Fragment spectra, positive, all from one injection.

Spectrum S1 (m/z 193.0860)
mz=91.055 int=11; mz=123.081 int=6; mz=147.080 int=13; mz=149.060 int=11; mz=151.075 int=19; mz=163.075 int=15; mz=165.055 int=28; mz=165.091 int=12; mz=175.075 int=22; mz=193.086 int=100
Fragments with one fitting formula: 147.080 C10H11O+, 123.081 C8H11O+, 91.055 C7H7+. Commonly read as 91.055 (benzyl or tropylium), though other structures fit. Formula: undetermined. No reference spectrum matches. It comes off at 119 s.

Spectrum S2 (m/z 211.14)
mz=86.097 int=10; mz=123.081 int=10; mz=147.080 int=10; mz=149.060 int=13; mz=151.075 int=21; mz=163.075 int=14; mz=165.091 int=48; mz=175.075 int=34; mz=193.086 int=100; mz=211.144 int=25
Formula: undetermined. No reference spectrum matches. It comes off at 120 s.

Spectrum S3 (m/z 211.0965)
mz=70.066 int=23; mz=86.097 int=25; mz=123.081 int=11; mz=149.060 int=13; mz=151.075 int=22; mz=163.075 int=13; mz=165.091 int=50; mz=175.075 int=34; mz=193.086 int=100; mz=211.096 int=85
Fragments with one fitting formula: 123.081 C8H11O+. Formula: undetermined. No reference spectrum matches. It comes off at 120 s.

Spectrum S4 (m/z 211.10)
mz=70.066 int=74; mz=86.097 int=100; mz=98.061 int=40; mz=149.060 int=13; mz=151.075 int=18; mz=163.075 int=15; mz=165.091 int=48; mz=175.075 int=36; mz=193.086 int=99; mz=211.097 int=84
Formula: undetermined. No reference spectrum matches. It comes off at 122 s.

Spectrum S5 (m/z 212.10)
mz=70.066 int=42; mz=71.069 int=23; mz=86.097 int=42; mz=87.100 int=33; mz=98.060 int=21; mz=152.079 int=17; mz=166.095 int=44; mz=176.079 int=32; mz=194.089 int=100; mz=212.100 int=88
Fragments with one fitting formula: 98.060 C5H8NO+, 86.097 C5H12N+. Commonly read as 86.097 (leucine or isoleucine immonium), though other structures fit. Formula: undetermined. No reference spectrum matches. It comes off at 123 s.

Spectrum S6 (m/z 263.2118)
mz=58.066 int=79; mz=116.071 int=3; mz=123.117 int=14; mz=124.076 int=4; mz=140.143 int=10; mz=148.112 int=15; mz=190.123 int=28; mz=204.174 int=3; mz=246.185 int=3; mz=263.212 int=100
Fragments with one fitting formula: 148.112 C10H14N+, 140.143 C9H18N+, 123.117 C9H15+. Formula: undetermined. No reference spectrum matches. It comes off at 124 s.

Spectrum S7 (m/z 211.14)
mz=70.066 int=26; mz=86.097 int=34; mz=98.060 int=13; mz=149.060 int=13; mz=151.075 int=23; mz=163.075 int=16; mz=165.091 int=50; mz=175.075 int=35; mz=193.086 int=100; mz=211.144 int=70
Formula: undetermined. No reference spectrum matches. It comes off at 124 s.

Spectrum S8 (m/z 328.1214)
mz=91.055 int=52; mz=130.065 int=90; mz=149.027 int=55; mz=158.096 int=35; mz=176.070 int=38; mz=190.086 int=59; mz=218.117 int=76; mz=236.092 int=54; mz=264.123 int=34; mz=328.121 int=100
Fragments with one fitting formula: 158.096 C11H12N+, 130.065 C9H8N+, 91.055 C7H7+. Commonly read as 130.065 (indole methylene), 91.055 (benzyl or tropylium), though other structures fit. Formula: undetermined. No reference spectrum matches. It comes off at 124 s.

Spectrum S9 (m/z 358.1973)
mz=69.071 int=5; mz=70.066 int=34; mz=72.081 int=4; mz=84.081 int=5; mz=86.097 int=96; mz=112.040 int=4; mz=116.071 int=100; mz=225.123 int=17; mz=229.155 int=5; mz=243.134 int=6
Fragments with one fitting formula: 116.071 C5H10NO2+, 86.097 C5H12N+. Commonly read as 86.097 (leucine or isoleucine immonium), though other structures fit. Formula: undetermined. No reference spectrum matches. It comes off at 125 s.

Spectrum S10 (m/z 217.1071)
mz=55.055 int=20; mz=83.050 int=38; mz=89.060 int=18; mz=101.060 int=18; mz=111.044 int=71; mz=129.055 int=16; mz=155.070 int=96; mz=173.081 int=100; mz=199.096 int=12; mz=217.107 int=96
Fragments with one fitting formula: 129.055 C6H9O3+, 111.044 C6H7O2+, 101.060 C5H9O2+, 89.060 C4H9O2+, 83.050 C5H7O+. Commonly read as 89.060 (polyethylene glycol unit), though other structures fit. Formula: undetermined. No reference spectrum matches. It comes off at 126 s.

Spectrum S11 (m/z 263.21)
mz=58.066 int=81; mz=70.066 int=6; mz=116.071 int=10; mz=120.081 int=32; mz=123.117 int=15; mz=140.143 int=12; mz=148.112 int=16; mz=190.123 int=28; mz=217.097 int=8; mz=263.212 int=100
Fragments with one fitting formula: 148.112 C10H14N+, 140.143 C9H18N+, 123.117 C9H15+, 116.071 C5H10NO2+. Formula: undetermined. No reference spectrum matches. It comes off at 126 s.

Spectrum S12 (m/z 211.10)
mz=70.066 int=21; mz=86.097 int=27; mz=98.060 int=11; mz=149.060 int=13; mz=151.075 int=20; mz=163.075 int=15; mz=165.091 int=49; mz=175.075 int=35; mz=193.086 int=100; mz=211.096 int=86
Formula: undetermined. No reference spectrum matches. It comes off at 126 s.

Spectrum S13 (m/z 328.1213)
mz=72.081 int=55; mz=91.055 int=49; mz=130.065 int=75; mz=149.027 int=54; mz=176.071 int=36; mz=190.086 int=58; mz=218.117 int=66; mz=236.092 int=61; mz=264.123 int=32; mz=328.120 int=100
Fragments with one fitting formula: 130.065 C9H8N+, 91.055 C7H7+. Commonly read as 130.065 (indole methylene), 91.055 (benzyl or tropylium), though other structures fit. Formula: undetermined. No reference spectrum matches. It comes off at 126 s.

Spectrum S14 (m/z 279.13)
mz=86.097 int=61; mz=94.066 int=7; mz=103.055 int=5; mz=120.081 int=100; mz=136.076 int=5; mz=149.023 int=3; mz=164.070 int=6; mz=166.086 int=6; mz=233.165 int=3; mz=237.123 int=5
Fragments with one fitting formula: 136.076 C8H10NO+, 120.081 C8H10N+, 94.066 C6H8N+. Commonly read as 120.081 (phenylalanine immonium), though other structures fit. Formula: undetermined. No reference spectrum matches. It comes off at 127 s.

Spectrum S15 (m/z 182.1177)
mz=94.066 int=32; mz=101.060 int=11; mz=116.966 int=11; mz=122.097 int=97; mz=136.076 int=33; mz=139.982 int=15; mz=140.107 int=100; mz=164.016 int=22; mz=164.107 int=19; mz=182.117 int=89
Fragments with one fitting formula: 140.107 C8H14NO+, 122.097 C8H12N+, 101.060 C5H9O2+, 94.066 C6H8N+. Formula: undetermined. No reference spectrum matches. It comes off at 127 s.

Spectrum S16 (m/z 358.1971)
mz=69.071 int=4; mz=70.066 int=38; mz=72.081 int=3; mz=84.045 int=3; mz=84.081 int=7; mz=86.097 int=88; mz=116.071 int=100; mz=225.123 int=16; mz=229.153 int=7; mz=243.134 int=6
Fragments with one fitting formula: 116.071 C5H10NO2+, 86.097 C5H12N+, 84.081 C5H10N+, 70.066 C4H8N+. Commonly read as 86.097 (leucine or isoleucine immonium), 70.066 (proline immonium), though other structures fit. Formula: undetermined. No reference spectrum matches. It comes off at 128 s.

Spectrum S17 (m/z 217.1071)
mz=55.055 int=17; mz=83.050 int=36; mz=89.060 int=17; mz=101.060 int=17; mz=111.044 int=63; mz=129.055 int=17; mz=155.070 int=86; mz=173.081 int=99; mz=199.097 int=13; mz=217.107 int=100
Fragments with one fitting formula: 129.055 C6H9O3+, 111.044 C6H7O2+, 101.060 C5H9O2+, 89.060 C4H9O2+, 83.050 C5H7O+. Commonly read as 89.060 (polyethylene glycol unit), though other structures fit. Formula: undetermined. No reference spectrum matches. It comes off at 128 s.

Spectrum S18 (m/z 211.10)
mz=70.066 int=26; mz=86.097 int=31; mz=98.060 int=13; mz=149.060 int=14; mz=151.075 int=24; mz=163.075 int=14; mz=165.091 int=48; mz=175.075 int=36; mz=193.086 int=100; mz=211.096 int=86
Formula: undetermined. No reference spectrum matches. It comes off at 128 s.

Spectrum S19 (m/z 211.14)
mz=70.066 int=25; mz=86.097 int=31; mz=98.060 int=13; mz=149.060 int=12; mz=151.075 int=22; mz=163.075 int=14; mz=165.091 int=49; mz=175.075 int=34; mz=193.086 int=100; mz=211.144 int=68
Formula: undetermined. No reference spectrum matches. It comes off at 128 s.

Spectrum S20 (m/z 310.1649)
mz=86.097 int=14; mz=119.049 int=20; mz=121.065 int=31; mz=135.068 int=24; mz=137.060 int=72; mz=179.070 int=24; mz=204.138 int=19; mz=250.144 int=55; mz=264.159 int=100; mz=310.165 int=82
Fragments with one fitting formula: 121.065 C8H9O+, 86.097 C5H12N+. Formula: undetermined. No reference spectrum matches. It comes off at 129 s.

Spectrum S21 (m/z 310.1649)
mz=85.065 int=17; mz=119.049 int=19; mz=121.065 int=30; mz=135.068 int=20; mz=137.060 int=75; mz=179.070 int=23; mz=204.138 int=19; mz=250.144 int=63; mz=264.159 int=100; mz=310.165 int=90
Fragments with one fitting formula: 121.065 C8H9O+, 85.065 C5H9O+. Formula: undetermined. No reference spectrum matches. It comes off at 131 s.

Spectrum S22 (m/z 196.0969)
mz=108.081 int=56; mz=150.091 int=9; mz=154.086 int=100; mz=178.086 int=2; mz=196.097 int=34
Fragments with one fitting formula: 150.091 C9H12NO+, 108.081 C7H10N+. Formula: undetermined. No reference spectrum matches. It comes off at 131 s.

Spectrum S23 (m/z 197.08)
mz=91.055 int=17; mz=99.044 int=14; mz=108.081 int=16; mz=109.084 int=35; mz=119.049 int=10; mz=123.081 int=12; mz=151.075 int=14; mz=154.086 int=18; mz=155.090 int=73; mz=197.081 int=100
Fragments with one fitting formula: 123.081 C8H11O+, 99.044 C5H7O2+, 91.055 C7H7+. Commonly read as 91.055 (benzyl or tropylium), though other structures fit. Formula: undetermined. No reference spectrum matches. It comes off at 132 s.

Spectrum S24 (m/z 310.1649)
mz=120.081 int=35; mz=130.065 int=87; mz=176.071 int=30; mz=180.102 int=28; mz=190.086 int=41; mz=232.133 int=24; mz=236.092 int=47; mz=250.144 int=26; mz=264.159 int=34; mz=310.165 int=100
Fragments with one fitting formula: 130.065 C9H8N+, 120.081 C8H10N+. Commonly read as 130.065 (indole methylene), 120.081 (phenylalanine immonium), though other structures fit. Formula: undetermined. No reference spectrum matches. It comes off at 133 s.

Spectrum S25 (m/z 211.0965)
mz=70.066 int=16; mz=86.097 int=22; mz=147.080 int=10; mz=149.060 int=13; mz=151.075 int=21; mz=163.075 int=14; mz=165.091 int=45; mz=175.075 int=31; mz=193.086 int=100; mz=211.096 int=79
Formula: undetermined. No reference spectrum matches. It comes off at 133 s.

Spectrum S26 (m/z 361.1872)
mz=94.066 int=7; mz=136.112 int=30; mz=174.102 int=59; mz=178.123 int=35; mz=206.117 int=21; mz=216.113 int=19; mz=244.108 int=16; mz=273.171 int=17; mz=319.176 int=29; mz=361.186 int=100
Fragments with one fitting formula: 136.112 C9H14N+, 94.066 C6H8N+. Formula: undetermined. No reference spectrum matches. It comes off at 134 s.

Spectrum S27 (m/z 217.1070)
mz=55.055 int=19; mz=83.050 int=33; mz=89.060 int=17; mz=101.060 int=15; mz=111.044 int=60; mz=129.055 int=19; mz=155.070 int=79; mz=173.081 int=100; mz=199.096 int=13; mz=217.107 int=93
Fragments with one fitting formula: 129.055 C6H9O3+, 111.044 C6H7O2+, 101.060 C5H9O2+, 89.060 C4H9O2+, 83.050 C5H7O+. Commonly read as 89.060 (polyethylene glycol unit), though other structures fit. Formula: undetermined. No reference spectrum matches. It comes off at 135 s.

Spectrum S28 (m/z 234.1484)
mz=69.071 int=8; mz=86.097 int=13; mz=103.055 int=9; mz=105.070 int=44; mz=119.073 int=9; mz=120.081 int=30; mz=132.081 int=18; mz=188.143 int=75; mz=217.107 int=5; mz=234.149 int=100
Fragments with one fitting formula: 132.081 C9H10N+, 120.081 C8H10N+, 105.070 C8H9+, 103.055 C8H7+, 86.097 C5H12N+. Commonly read as 120.081 (phenylalanine immonium), 86.097 (leucine or isoleucine immonium), though other structures fit. Formula: undetermined. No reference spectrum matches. It comes off at 135 s.

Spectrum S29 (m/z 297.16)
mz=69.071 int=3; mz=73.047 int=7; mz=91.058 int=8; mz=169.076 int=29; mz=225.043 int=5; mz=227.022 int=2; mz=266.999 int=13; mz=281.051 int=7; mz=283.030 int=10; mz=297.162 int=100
Reads as calcium adduct ion (CaC12H25N4O2+). It comes off at 135 s.

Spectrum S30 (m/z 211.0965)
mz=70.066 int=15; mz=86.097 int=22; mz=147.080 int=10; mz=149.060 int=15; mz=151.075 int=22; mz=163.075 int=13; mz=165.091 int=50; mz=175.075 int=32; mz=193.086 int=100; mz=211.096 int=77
Formula: undetermined. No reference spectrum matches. It comes off at 135 s.

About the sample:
Sample origin: Nigrospora oryzae
Mass spectrometer: Q Exactive Plus
Preparation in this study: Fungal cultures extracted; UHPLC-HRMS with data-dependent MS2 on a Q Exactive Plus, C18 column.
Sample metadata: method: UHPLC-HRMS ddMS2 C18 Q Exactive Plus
Project: environmental fungi dataset 01
Tags: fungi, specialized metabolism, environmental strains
